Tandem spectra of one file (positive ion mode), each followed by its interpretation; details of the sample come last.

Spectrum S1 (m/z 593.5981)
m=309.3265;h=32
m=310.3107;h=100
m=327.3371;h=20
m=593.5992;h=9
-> [M+H]+ of C38H76N2O2; probably CCCCCCCCCCCCCCCCCC(=O)NCCNC(=O)CCCCCCCCCCCCCCCCC or a near isomer. Class: Fatty Acyls. (p = 0.75). Retention 10.8 min.
Peak formulas, by exact mass: 593.5992 precursor; 327.3371 C20H43N2O+; 310.3107 C20H40NO+; 309.3265 C20H41N2+
Chance of each structure for C38H76N2O2 [M+H]+: CCCCCCCCCCCCCCCCCC(=O)NCCNC(=O)CCCCCCCCCCCCCCCCC (0.75); none of these (0.25)

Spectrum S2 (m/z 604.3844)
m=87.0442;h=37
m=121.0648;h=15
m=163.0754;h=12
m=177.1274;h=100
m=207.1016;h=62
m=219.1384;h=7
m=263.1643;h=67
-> [M+NH4]+ of C34H50O8, probably Cc1cc(CCC(=O)OCCOCCOCCOC(=O)CCc2cc(C)c(O)c(C(C)(C)C)c2)cc(C(C)(C)C)c1O. (p = 0.85). Retention 10.9 min.
Peak formulas, by exact mass: 263.1643 C16H23O3+; 219.1384 C14H19O2+; 207.1016 C12H15O3+; 177.1274 C12H17O+; 163.0754 C10H11O2+; 121.0648 C8H9O+; 87.0442 C4H7O2+
Chance of each structure for C34H50O8 [M+NH4]+: Cc1cc(CCC(=O)OCCOCCOCCOC(=O)CCc2cc(C)c(O)c(C(C)(C)C)c2)cc(C(C)(C)C)c1O (0.85); none of these (0.15)

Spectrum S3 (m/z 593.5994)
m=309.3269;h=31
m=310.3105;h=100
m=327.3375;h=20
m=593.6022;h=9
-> [M+H]+ of C38H76N2O2; probably CCCCCCCCCCCCCCCCCC(=O)NCCNC(=O)CCCCCCCCCCCCCCCCC or a near isomer. Class: Fatty Acyls. (p = 0.75). Retention 10.9 min.
Peak formulas, by exact mass: 593.6022 precursor; 327.3375 C20H43N2O+; 310.3105 C20H40NO+; 309.3269 C20H41N2+
Chance of each structure for C38H76N2O2 [M+H]+: CCCCCCCCCCCCCCCCCC(=O)NCCNC(=O)CCCCCCCCCCCCCCCCC (0.75); none of these (0.25)

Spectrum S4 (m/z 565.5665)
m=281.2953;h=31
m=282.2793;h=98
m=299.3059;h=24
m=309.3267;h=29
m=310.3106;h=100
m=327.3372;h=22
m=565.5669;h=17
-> [M+H]+ of C36H72N2O2; probably N-[2-(hexadecanoylamino)ethyl]octadecanamide, CCCCCCCCCCCCCCCCCC(=O)NCCNC(=O)CCCCCCCCCCCCCCC or a near isomer. (p = 0.73). Retention 11.0 min.
Peak formulas, by exact mass: 565.5669 precursor; 327.3372 C20H43N2O+; 310.3106 C20H40NO+; 309.3267 C20H41N2+; 299.3059 C18H39N2O+; 282.2793 C18H36NO+; 281.2953 C18H37N2+
Chance of each structure for C36H72N2O2 [M+H]+: N-[2-(hexadecanoylamino)ethyl]octadecanamide, CCCCCCCCCCCCCCCCCC(=O)NCCNC(=O)CCCCCCCCCCCCCCC (0.73); none of these (0.27)

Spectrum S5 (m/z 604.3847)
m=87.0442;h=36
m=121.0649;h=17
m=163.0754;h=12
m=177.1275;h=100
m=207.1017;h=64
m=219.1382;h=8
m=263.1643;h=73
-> [M+NH4]+ of C34H50O8, probably Cc1cc(CCC(=O)OCCOCCOCCOC(=O)CCc2cc(C)c(O)c(C(C)(C)C)c2)cc(C(C)(C)C)c1O. (p = 0.85). Retention 11.0 min.
Peak formulas, by exact mass: 263.1643 C16H23O3+; 219.1382 C14H19O2+; 207.1017 C12H15O3+; 177.1275 C12H17O+; 163.0754 C10H11O2+; 121.0649 C8H9O+; 87.0442 C4H7O2+
Chance of each structure for C34H50O8 [M+NH4]+: Cc1cc(CCC(=O)OCCOCCOCCOC(=O)CCc2cc(C)c(O)c(C(C)(C)C)c2)cc(C(C)(C)C)c1O (0.85); none of these (0.15)

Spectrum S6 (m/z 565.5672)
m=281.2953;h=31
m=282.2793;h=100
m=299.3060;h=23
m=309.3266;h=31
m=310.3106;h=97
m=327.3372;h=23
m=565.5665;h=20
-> [M+H]+ of C36H72N2O2; probably N-[2-(hexadecanoylamino)ethyl]octadecanamide, CCCCCCCCCCCCCCCCCC(=O)NCCNC(=O)CCCCCCCCCCCCCCC or a near isomer. Class: Fatty Acyls. (p = 0.73). Retention 11.0 min.
Peak formulas, by exact mass: 565.5665 precursor; 327.3372 C20H43N2O+; 310.3106 C20H40NO+; 309.3266 C20H41N2+; 299.3060 C18H39N2O+; 282.2793 C18H36NO+; 281.2953 C18H37N2+
Chance of each structure for C36H72N2O2 [M+H]+: N-[2-(hexadecanoylamino)ethyl]octadecanamide, CCCCCCCCCCCCCCCCCC(=O)NCCNC(=O)CCCCCCCCCCCCCCC (0.73); none of these (0.27)

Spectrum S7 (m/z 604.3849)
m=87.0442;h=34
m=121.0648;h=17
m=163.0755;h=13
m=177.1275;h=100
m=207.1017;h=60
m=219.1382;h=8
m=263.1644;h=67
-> [M+NH4]+ of C34H50O8, probably Cc1cc(CCC(=O)OCCOCCOCCOC(=O)CCc2cc(C)c(O)c(C(C)(C)C)c2)cc(C(C)(C)C)c1O. (p = 0.85). Retention 11.1 min.
Peak formulas, by exact mass: 263.1644 C16H23O3+; 219.1382 C14H19O2+; 207.1017 C12H15O3+; 177.1275 C12H17O+; 163.0755 C10H11O2+; 121.0648 C8H9O+; 87.0442 C4H7O2+
Chance of each structure for C34H50O8 [M+NH4]+: Cc1cc(CCC(=O)OCCOCCOCCOC(=O)CCc2cc(C)c(O)c(C(C)(C)C)c2)cc(C(C)(C)C)c1O (0.85); none of these (0.15)

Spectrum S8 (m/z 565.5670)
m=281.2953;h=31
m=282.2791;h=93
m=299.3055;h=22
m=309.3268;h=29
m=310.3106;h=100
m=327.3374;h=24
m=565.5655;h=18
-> [M+H]+ of C36H72N2O2; probably N-[2-(hexadecanoylamino)ethyl]octadecanamide, CCCCCCCCCCCCCCCCCC(=O)NCCNC(=O)CCCCCCCCCCCCCCC or a near isomer. (p = 0.73). Retention 11.1 min.
Peak formulas, by exact mass: 565.5655 precursor; 327.3374 C20H43N2O+; 310.3106 C20H40NO+; 309.3268 C20H41N2+; 299.3055 C18H39N2O+; 282.2791 C18H36NO+; 281.2953 C18H37N2+
Chance of each structure for C36H72N2O2 [M+H]+: N-[2-(hexadecanoylamino)ethyl]octadecanamide, CCCCCCCCCCCCCCCCCC(=O)NCCNC(=O)CCCCCCCCCCCCCCC (0.73); none of these (0.27)

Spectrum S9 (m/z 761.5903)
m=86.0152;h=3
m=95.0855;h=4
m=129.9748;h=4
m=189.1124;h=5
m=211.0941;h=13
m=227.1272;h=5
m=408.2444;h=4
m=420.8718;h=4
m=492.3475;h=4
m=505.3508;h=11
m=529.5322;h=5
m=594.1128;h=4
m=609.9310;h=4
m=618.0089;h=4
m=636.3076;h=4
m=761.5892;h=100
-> Tentative composition C44H82NaO8+. Retention 11.2 min.
Peak formulas, by exact mass: 761.5892 precursor; 505.3508 C28H50NaO6+; 227.1272 C12H19O4+; 211.0941 C9H16NaO4+; 189.1124 C9H17O4+; 95.0855 C7H11+

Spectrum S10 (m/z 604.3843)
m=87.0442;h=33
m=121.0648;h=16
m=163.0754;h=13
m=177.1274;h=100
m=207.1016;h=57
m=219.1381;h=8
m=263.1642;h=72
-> [M+NH4]+ of C34H50O8, probably Cc1cc(CCC(=O)OCCOCCOCCOC(=O)CCc2cc(C)c(O)c(C(C)(C)C)c2)cc(C(C)(C)C)c1O. (p = 0.85). Retention 11.2 min.
Peak formulas, by exact mass: 263.1642 C16H23O3+; 219.1381 C14H19O2+; 207.1016 C12H15O3+; 177.1274 C12H17O+; 163.0754 C10H11O2+; 121.0648 C8H9O+; 87.0442 C4H7O2+
Chance of each structure for C34H50O8 [M+NH4]+: Cc1cc(CCC(=O)OCCOCCOCCOC(=O)CCc2cc(C)c(O)c(C(C)(C)C)c2)cc(C(C)(C)C)c1O (0.85); none of these (0.15)

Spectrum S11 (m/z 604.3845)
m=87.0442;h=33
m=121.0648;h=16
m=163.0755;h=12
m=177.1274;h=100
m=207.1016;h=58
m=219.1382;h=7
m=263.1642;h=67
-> [M+NH4]+ of C34H50O8, probably Cc1cc(CCC(=O)OCCOCCOCCOC(=O)CCc2cc(C)c(O)c(C(C)(C)C)c2)cc(C(C)(C)C)c1O. Class: Benzene and substituted derivatives. (p = 0.85). Retention 11.3 min.
Peak formulas, by exact mass: 263.1642 C16H23O3+; 219.1382 C14H19O2+; 207.1016 C12H15O3+; 177.1274 C12H17O+; 163.0755 C10H11O2+; 121.0648 C8H9O+; 87.0442 C4H7O2+
Chance of each structure for C34H50O8 [M+NH4]+: Cc1cc(CCC(=O)OCCOCCOCCOC(=O)CCc2cc(C)c(O)c(C(C)(C)C)c2)cc(C(C)(C)C)c1O (0.85); none of these (0.15)

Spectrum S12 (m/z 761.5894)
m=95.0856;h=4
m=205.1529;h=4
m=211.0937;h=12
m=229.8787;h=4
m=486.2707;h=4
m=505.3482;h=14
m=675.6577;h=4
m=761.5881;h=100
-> Tentative composition C44H82NaO8+. (p = 0.68). Retention 11.4 min.
Peak formulas, by exact mass: 761.5881 precursor; 505.3482 C28H50NaO6+; 211.0937 C9H16NaO4+; 95.0856 C7H11+

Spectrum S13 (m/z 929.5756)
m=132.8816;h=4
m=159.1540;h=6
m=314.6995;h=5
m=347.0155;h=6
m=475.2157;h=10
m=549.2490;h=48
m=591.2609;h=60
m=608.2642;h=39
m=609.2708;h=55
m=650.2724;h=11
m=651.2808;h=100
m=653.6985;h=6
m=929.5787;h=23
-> C57H77N4O7+; most likely C57H76N4O7 as [M+H]+. No structure assigned. A better scan would help confirm this. (p = 0.71). Retention 11.4 min.
Peak formulas, by exact mass: 929.5787 precursor; 651.2808 C37H39N4O7+; 650.2724 C37H38N4O7+•; 609.2708 C35H37N4O6+; 608.2642 C37H38NO7+; 591.2609 C35H35N4O5+; 549.2490 C33H33N4O4+; 475.2157 C35H27N2+

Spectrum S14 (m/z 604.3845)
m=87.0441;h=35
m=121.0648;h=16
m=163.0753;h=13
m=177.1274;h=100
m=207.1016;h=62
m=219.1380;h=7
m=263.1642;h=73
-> [M+NH4]+ of C34H50O8, probably Cc1cc(CCC(=O)OCCOCCOCCOC(=O)CCc2cc(C)c(O)c(C(C)(C)C)c2)cc(C(C)(C)C)c1O. (p = 0.85). Retention 11.4 min.
Peak formulas, by exact mass: 263.1642 C16H23O3+; 219.1380 C14H19O2+; 207.1016 C12H15O3+; 177.1274 C12H17O+; 163.0753 C10H11O2+; 121.0648 C8H9O+; 87.0441 C4H7O2+
Chance of each structure for C34H50O8 [M+NH4]+: Cc1cc(CCC(=O)OCCOCCOCCOC(=O)CCc2cc(C)c(O)c(C(C)(C)C)c2)cc(C(C)(C)C)c1O (0.85); none of these (0.15)

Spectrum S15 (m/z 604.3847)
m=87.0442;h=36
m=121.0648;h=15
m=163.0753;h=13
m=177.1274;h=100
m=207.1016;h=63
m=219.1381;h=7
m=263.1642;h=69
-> [M+NH4]+ of C34H50O8, probably Cc1cc(CCC(=O)OCCOCCOCCOC(=O)CCc2cc(C)c(O)c(C(C)(C)C)c2)cc(C(C)(C)C)c1O. (p = 0.85). Retention 11.5 min.
Peak formulas, by exact mass: 263.1642 C16H23O3+; 219.1381 C14H19O2+; 207.1016 C12H15O3+; 177.1274 C12H17O+; 163.0753 C10H11O2+; 121.0648 C8H9O+; 87.0442 C4H7O2+
Chance of each structure for C34H50O8 [M+NH4]+: Cc1cc(CCC(=O)OCCOCCOCCOC(=O)CCc2cc(C)c(O)c(C(C)(C)C)c2)cc(C(C)(C)C)c1O (0.85); none of these (0.15)

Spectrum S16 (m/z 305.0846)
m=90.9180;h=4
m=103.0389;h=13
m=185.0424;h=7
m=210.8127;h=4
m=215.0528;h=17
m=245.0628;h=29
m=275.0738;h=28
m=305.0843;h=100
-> Tentative composition C10H18NaO9+. (p = 0.62). Retention 11.6 min.
Peak formulas, by exact mass: 305.0843 precursor; 275.0738 C9H16NaO8+; 245.0628 C8H14NaO7+; 215.0528 C7H12NaO6+; 185.0424 C6H10NaO5+; 103.0389 C4H7O3+

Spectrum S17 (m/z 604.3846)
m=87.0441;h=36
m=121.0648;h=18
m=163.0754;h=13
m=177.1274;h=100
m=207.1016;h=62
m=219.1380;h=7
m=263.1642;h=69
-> [M+NH4]+ of C34H50O8, probably Cc1cc(CCC(=O)OCCOCCOCCOC(=O)CCc2cc(C)c(O)c(C(C)(C)C)c2)cc(C(C)(C)C)c1O. (p = 0.85). Retention 11.6 min.
Peak formulas, by exact mass: 263.1642 C16H23O3+; 219.1380 C14H19O2+; 207.1016 C12H15O3+; 177.1274 C12H17O+; 163.0754 C10H11O2+; 121.0648 C8H9O+; 87.0441 C4H7O2+
Chance of each structure for C34H50O8 [M+NH4]+: Cc1cc(CCC(=O)OCCOCCOCCOC(=O)CCc2cc(C)c(O)c(C(C)(C)C)c2)cc(C(C)(C)C)c1O (0.85); none of these (0.15)

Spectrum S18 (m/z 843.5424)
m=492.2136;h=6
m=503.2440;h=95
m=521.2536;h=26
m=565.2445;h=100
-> C53H71N4O5+; most likely C53H70N4O5 as [M+H]+. No structure assigned. (p = 0.78). Retention 11.6 min.
Peak formulas, by exact mass: 565.2445 C33H33N4O5+; 521.2536 C32H33N4O3+; 503.2440 C32H31N4O2+
Chance of each structure for C53H70N4O5 [M+H]+: Aristophyll-C, C=Cc1c(C)c2cc3nc(c4c5[nH]c(cc6nc(cc1[nH]2)C(C)=C6CC)c(C)c5C(=O)OC4=O)C(CCC(=O)OCC=C(C)CCCC(C)CCCC(C)CCCC(C)C)C3C (0.39); C=CC1=C(C)c2cc3[nH]c(c4c5[nH]c(cc6nc(cc1n2)C(C)=C6CC)c(C)c5C(=O)OC4=O)C(CCC(=O)OCC(C)=CCCC(C)CCCC(C)CCCC(C)CC)C3C (0.05); none of these (0.56)

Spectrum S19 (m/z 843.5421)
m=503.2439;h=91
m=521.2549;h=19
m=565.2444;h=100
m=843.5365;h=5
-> C53H71N4O5+; most likely C53H70N4O5 as [M+H]+. No structure assigned. (p = 0.78). Retention 11.7 min.
Peak formulas, by exact mass: 843.5365 precursor; 565.2444 C33H33N4O5+; 521.2549 C32H33N4O3+; 503.2439 C32H31N4O2+
Chance of each structure for C53H70N4O5 [M+H]+: Aristophyll-C, C=Cc1c(C)c2cc3nc(c4c5[nH]c(cc6nc(cc1[nH]2)C(C)=C6CC)c(C)c5C(=O)OC4=O)C(CCC(=O)OCC=C(C)CCCC(C)CCCC(C)CCCC(C)C)C3C (0.39); C=CC1=C(C)c2cc3[nH]c(c4c5[nH]c(cc6nc(cc1n2)C(C)=C6CC)c(C)c5C(=O)OC4=O)C(CCC(=O)OCC(C)=CCCC(C)CCCC(C)CCCC(C)CC)C3C (0.05); none of these (0.56)

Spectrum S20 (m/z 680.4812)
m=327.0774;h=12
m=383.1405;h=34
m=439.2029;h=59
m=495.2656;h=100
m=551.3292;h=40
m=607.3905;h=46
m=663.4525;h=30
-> [M+NH4]+ of C42H63O4P, probably Tris(2,4-di-tert-butylphenyl)phosphate, CC(C)(C)c1ccc(OP(=O)(Oc2ccc(C(C)(C)C)cc2C(C)(C)C)Oc2ccc(C(C)(C)C)cc2C(C)(C)C)c(C(C)(C)C)c1. (p = 0.84). Retention 11.7 min.
Peak formulas, by exact mass: 663.4525 C42H64O4P+; 607.3905 C38H56O4P+; 551.3292 C34H48O4P+; 495.2656 C30H40O4P+; 439.2029 C26H32O4P+; 383.1405 C22H24O4P+; 327.0774 C18H16O4P+
Chance of each structure for C42H63O4P [M+NH4]+: Tris(2,4-di-tert-butylphenyl)phosphate, CC(C)(C)c1ccc(OP(=O)(Oc2ccc(C(C)(C)C)cc2C(C)(C)C)Oc2ccc(C(C)(C)C)cc2C(C)(C)C)c(C(C)(C)C)c1 (0.84); none of these (0.16)

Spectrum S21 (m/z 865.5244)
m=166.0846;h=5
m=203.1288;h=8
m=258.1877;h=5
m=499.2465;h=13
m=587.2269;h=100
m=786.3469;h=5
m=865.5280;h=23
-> C53H70N4NaO5+; most likely C53H70N4O5 as [M+Na]+. No structure assigned. This ion alone may not settle the call. (p = 0.75). Retention 11.8 min.
Peak formulas, by exact mass: 865.5280 precursor; 203.1288 C11H15N4+; 166.0846 C7H13NNaO2+

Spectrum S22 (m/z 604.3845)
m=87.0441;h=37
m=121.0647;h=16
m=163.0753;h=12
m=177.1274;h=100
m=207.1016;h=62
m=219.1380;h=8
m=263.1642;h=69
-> [M+NH4]+ of C34H50O8, probably Cc1cc(CCC(=O)OCCOCCOCCOC(=O)CCc2cc(C)c(O)c(C(C)(C)C)c2)cc(C(C)(C)C)c1O. (p = 0.85). Retention 11.8 min.
Peak formulas, by exact mass: 263.1642 C16H23O3+; 219.1380 C14H19O2+; 207.1016 C12H15O3+; 177.1274 C12H17O+; 163.0753 C10H11O2+; 121.0647 C8H9O+; 87.0441 C4H7O2+
Chance of each structure for C34H50O8 [M+NH4]+: Cc1cc(CCC(=O)OCCOCCOCCOC(=O)CCc2cc(C)c(O)c(C(C)(C)C)c2)cc(C(C)(C)C)c1O (0.85); none of these (0.15)

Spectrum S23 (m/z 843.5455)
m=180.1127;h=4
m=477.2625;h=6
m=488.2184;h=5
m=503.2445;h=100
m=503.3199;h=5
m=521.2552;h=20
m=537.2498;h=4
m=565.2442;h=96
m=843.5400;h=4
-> C53H71N4O5+; most likely C53H70N4O5 as [M+H]+. No structure assigned. (p = 0.77). Retention 11.8 min.
Peak formulas, by exact mass: 843.5400 precursor; 565.2442 C33H33N4O5+; 537.2498 C32H33N4O4+; 521.2552 C32H33N4O3+; 503.2445 C32H31N4O2+; 488.2184 C28H30N3O5+; 477.2625 C30H37O5+; 180.1127 C9H14N3O+
Chance of each structure for C53H70N4O5 [M+H]+: Aristophyll-C, C=Cc1c(C)c2cc3nc(c4c5[nH]c(cc6nc(cc1[nH]2)C(C)=C6CC)c(C)c5C(=O)OC4=O)C(CCC(=O)OCC=C(C)CCCC(C)CCCC(C)CCCC(C)C)C3C (0.39); C=CC1=C(C)c2cc3[nH]c(c4c5[nH]c(cc6nc(cc1n2)C(C)=C6CC)c(C)c5C(=O)OC4=O)C(CCC(=O)OCC(C)=CCCC(C)CCCC(C)CCCC(C)CC)C3C (0.05); none of these (0.56)

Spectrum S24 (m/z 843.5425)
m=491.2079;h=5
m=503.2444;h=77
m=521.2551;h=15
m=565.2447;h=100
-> C53H71N4O5+; most likely C53H70N4O5 as [M+H]+. No structure assigned. (p = 0.77). Retention 11.8 min.
Peak formulas, by exact mass: 565.2447 C33H33N4O5+; 521.2551 C32H33N4O3+; 503.2444 C32H31N4O2+; 491.2079 C30H27N4O3+
Chance of each structure for C53H70N4O5 [M+H]+: Aristophyll-C, C=Cc1c(C)c2cc3nc(c4c5[nH]c(cc6nc(cc1[nH]2)C(C)=C6CC)c(C)c5C(=O)OC4=O)C(CCC(=O)OCC=C(C)CCCC(C)CCCC(C)CCCC(C)C)C3C (0.39); C=CC1=C(C)c2cc3[nH]c(c4c5[nH]c(cc6nc(cc1n2)C(C)=C6CC)c(C)c5C(=O)OC4=O)C(CCC(=O)OCC(C)=CCCC(C)CCCC(C)CCCC(C)CC)C3C (0.05); none of these (0.56)

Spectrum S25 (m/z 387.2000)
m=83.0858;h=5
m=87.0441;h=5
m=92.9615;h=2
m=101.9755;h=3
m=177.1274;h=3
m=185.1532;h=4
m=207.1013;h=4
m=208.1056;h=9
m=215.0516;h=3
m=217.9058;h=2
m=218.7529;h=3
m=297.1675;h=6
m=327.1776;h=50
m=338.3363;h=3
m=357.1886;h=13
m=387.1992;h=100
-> Tentative composition C17H32NaO8+. (p = 0.70). Retention 11.8 min.
Peak formulas, by exact mass: 387.1992 precursor; 357.1886 C16H30NaO7+; 327.1776 C15H28NaO6+; 297.1675 C14H26NaO5+; 215.0516 C7H12NaO6+; 207.1013 C12H15O3+; 185.1532 C11H21O2+; 177.1274 C12H17O+; 87.0441 C4H7O2+; 83.0858 C6H11+

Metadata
Species: Tunicata
MS platform: Q Exactive
Preparation in this study: Frozen tunicate tissue extracted with dichloromethane-methanol (2:1); reverse phase C18 LC, ESI positive, Q Exactive.
Sample metadata: extract: dichloromethane-methanol (2:1); method: C18 reverse phase, ESI positive, Q Exactive; material: tunicate tissue
Title: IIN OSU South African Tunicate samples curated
